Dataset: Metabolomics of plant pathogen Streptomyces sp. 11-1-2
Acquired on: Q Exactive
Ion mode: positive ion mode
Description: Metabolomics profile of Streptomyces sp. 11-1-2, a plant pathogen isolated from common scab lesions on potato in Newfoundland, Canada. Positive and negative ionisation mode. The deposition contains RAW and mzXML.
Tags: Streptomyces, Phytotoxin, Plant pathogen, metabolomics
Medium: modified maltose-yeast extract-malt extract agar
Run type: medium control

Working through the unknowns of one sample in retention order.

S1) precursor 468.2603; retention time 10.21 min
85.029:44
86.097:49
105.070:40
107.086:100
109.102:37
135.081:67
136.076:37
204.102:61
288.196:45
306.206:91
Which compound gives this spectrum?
Small ions: 136.076 C8H10NO+, 135.081 C9H11O+, 109.102 C8H13+, 107.086 C8H11+, 105.070 C8H9+, 86.097 C5H12N+, 85.029 C4H5O2+. Tentative formulas, best first: C24H38NO8+, score 0.14.

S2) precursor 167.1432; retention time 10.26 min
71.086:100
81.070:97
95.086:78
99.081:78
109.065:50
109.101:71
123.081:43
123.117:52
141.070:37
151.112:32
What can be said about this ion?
Precursor loses C5H8 to 99.081. Small ions: 151.112 C10H15O+, 123.117 C9H15+, 123.081 C8H11O+, 109.101 C8H13+, 109.065 C7H9O+, 99.081 C6H11O+, 95.086 C7H11+, 81.070 C6H9+.

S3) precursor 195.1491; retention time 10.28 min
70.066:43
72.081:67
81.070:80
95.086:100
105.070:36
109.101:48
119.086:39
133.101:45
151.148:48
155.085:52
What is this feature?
Tentative composition C11H19N2O+. Another ion of the same compound would help confirm this. Confidence 0.64.
Assigned peaks: m/z 70.066 C4H8N+; m/z 72.081 C4H10N+; m/z 81.070 C6H9+; m/z 95.086 C7H11+; m/z 105.070 C8H9+ loss of C3H10N2O; m/z 109.101 C8H13+ loss of C3H6N2O; m/z 119.086 C9H11+ loss of C2H8N2O; m/z 133.101 C10H13+ loss of CH6N2O

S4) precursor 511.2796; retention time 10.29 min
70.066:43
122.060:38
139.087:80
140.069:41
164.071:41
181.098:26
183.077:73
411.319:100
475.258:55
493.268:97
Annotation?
Ion C29H39N2O6+, likely [M+H]+ of C29H38N2O6; structure open. Confidence 0.96.
Assigned peaks: m/z 70.066 C4H8N+; m/z 122.060 C7H8NO+; m/z 139.087 C7H11N2O+; m/z 164.071 C9H10NO2+; m/z 181.098 C9H13N2O2+; m/z 183.077 C8H11N2O3+

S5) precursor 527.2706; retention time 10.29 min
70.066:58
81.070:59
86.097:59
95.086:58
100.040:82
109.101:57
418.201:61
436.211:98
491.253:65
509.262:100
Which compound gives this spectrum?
Precursor loses H2O to 509.262. Small ions: 109.101 C8H13+, 100.040 C4H6NO2+, 95.086 C7H11+, 86.097 C5H12N+, 81.070 C6H9+.

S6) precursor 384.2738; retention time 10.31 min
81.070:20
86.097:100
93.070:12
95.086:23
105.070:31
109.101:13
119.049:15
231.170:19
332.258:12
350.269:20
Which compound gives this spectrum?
Tentative composition C21H38NO5+. Confidence 0.82.
Assigned peaks: m/z 81.070 C6H9+; m/z 86.097 C5H12N+; m/z 93.070 C7H9+; m/z 95.086 C7H11+; m/z 105.070 C8H9+; m/z 109.101 C8H13+; m/z 119.049 C8H7O+

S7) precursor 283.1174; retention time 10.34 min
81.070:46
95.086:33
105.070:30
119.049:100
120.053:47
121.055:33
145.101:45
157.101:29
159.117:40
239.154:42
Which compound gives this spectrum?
Ion C14H19O6+, likely [M+H]+ of C14H18O6; structure open. Confidence 0.84.
Assigned peaks: m/z 81.070 C6H9+; m/z 95.086 C7H11+; m/z 105.070 C8H9+; m/z 119.049 C8H7O+; m/z 145.101 C11H13+; m/z 157.101 C12H13+; m/z 159.117 C12H15+

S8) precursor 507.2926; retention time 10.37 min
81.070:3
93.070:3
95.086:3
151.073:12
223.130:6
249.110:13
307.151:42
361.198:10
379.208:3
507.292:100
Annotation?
Small ions: 95.086 C7H11+, 93.070 C7H9+, 81.070 C6H9+. Tentative formulas, best first: C26H44NaO8+, score 0.31.

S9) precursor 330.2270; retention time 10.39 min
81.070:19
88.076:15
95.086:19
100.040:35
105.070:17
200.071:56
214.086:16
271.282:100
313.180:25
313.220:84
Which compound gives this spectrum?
Small ions: 105.070 C8H9+, 100.040 C4H6NO2+, 95.086 C7H11+, 88.076 C4H10NO+, 81.070 C6H9+.

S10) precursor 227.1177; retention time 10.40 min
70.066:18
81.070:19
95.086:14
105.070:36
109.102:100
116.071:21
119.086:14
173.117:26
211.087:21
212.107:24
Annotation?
Tentative formulas, best first: C14H15N2O+, score 0.58. If right, neutral C14H14N2O, [M+H]+. If C14H15N2O+: assigned ions: 211.087 C13H11N2O+, 119.086 C9H11+, 105.070 C8H9+, 95.086 C7H11+, 81.070 C6H9+, 70.066 C4H8N+.

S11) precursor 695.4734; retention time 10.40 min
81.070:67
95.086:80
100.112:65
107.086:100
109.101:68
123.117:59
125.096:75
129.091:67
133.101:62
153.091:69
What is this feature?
Small ions: 133.101 C10H13+, 129.091 C7H13O2+, 125.096 C8H13O+, 123.117 C9H15+, 109.101 C8H13+, 107.086 C8H11+, 100.112 C6H14N+, 95.086 C7H11+, 81.070 C6H9+.

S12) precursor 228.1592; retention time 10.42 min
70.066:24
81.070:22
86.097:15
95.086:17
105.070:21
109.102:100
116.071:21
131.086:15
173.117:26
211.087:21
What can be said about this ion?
Tentative composition C12H22NO3+. Confidence 0.59.
Assigned peaks: m/z 70.066 C4H8N+; m/z 81.070 C6H9+; m/z 86.097 C5H12N+; m/z 95.086 C7H11+; m/z 105.070 C8H9+; m/z 109.102 C8H13+; m/z 116.071 C5H10NO2+; m/z 131.086 C10H11+ loss of C2H11NO3; m/z 173.117 C9H17O3+ loss of C3H5N

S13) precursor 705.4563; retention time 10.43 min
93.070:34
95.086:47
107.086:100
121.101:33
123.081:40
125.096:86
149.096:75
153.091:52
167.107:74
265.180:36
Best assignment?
Small ions: 149.096 C10H13O+, 125.096 C8H13O+, 123.081 C8H11O+, 121.101 C9H13+, 107.086 C8H11+, 95.086 C7H11+, 93.070 C7H9+.

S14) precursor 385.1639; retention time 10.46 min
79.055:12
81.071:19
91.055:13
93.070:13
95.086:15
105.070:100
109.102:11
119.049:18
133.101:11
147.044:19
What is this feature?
Tentative formulas, best first: C22H25O6+, score 0.59. If C22H25O6+: peaks explained: 147.044 C9H7O2+, 133.101 C10H13+, 119.049 C8H7O+, 109.102 C8H13+, 105.070 C8H9+, 95.086 C7H11+, 93.070 C7H9+, 91.055 C7H7+, 81.071 C6H9+, 79.055 C6H7+.

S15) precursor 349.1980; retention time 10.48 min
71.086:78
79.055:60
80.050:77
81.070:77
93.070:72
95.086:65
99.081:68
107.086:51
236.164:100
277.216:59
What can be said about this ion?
Small ions: 107.086 C8H11+, 99.081 C6H11O+, 95.086 C7H11+, 93.070 C7H9+, 81.070 C6H9+, 80.050 C5H6N+, 79.055 C6H7+.

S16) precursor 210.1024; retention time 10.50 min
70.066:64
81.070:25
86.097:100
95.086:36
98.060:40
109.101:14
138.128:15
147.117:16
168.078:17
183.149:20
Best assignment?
Small ions: 147.117 C11H15+, 86.097 C5H12N+, 81.070 C6H9+.

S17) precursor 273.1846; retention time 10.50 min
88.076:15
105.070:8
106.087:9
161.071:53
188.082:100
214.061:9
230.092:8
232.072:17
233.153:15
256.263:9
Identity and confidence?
Ion formula C18H25O2+; adduct and structure open. This scan alone may not settle the call.

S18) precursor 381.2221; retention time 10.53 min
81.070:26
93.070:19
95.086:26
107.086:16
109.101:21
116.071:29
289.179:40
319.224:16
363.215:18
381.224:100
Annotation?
Small ions: 116.071 C5H10NO2+, 109.101 C8H13+, 107.086 C8H11+, 95.086 C7H11+, 93.070 C7H9+, 81.070 C6H9+.

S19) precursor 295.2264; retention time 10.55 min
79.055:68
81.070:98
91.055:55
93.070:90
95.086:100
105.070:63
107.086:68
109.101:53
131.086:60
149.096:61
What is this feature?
Small ions: 149.096 C10H13O+, 109.101 C8H13+, 107.086 C8H11+, 105.070 C8H9+, 95.086 C7H11+, 93.070 C7H9+, 91.055 C7H7+, 81.070 C6H9+, 79.055 C6H7+.

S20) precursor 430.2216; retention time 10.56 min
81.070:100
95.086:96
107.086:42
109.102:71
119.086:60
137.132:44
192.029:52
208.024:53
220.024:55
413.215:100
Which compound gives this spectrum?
Small ions: 137.132 C10H17+, 119.086 C9H11+, 109.102 C8H13+, 107.086 C8H11+, 95.086 C7H11+, 81.070 C6H9+.

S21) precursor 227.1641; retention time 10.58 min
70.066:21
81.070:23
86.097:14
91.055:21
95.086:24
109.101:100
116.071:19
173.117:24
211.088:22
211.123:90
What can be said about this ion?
Small ions: 173.117 C9H17O3+, 109.101 C8H13+, 95.086 C7H11+, 81.070 C6H9+.

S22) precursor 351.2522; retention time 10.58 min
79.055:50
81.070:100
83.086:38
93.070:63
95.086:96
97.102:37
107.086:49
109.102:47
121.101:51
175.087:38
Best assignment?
A weak lead: FA 18:3 ester of lactic acid, C21H34O4, [M+H]+. Confidence 0.54.
Assigned peaks: m/z 79.055 C6H7+; m/z 81.070 C6H9+; m/z 83.086 C6H11+; m/z 93.070 C7H9+; m/z 95.086 C7H11+; m/z 97.102 C7H13+; m/z 107.086 C8H11+; m/z 109.102 C8H13+; m/z 121.101 C9H13+

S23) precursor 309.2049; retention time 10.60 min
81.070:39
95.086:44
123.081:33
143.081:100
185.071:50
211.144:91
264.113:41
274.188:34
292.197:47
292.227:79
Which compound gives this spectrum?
Small ions: 123.081 C8H11O+, 95.086 C7H11+, 81.070 C6H9+.

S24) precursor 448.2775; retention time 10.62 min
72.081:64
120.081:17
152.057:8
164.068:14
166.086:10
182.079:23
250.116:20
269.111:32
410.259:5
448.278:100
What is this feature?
Small ions: 120.081 C8H10N+.

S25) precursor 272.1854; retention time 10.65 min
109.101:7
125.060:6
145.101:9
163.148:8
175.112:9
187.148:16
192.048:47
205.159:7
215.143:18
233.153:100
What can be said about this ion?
Ion formula C14H26NO4+; adduct and structure open. Another ion of the same compound would help confirm this. Much of the strong signal is not assigned to this ion.

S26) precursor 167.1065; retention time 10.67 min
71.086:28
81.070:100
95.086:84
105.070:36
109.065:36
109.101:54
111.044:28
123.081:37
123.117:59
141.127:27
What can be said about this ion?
Precursor loses CO2 to 123.117, C4H8 to 111.044. Small ions: 123.117 C9H15+, 123.081 C8H11O+, 111.044 C6H7O2+, 109.101 C8H13+, 109.065 C7H9O+, 105.070 C8H9+, 95.086 C7H11+, 81.070 C6H9+.

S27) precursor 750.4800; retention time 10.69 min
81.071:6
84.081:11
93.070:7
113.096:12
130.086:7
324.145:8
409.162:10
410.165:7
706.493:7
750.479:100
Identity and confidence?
Precursor loses CO2 to 706.493. Small ions: 130.086 C6H12NO2+, 113.096 C7H13O+, 93.070 C7H9+, 84.081 C5H10N+.

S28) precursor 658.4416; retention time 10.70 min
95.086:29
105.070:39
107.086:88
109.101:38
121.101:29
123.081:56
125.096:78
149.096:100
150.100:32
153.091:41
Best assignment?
Tentative formulas, best first: C37H60N3O7+, score 0.54; C33H66NNaO8P+, score 0.09. If right, neutral C37H59N3O7, [M+H]+. If C37H60N3O7+: assigned ions: 153.091 C9H13O2+, 149.096 C10H13O+, 125.096 C8H13O+, 123.081 C8H11O+, 121.101 C9H13+, 109.101 C8H13+, 107.086 C8H11+, 105.070 C8H9+, 95.086 C7H11+.

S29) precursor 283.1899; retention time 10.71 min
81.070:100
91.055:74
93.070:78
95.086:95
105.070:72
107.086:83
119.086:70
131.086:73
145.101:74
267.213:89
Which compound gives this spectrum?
Small ions: 119.086 C9H11+, 107.086 C8H11+, 105.070 C8H9+, 95.086 C7H11+, 93.070 C7H9+, 91.055 C7H7+, 81.070 C6H9+.

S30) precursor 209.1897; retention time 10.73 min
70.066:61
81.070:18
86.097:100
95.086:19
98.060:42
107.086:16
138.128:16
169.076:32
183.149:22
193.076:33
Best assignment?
Small ions: 138.128 C9H16N+, 107.086 C8H11+, 95.086 C7H11+, 81.070 C6H9+.
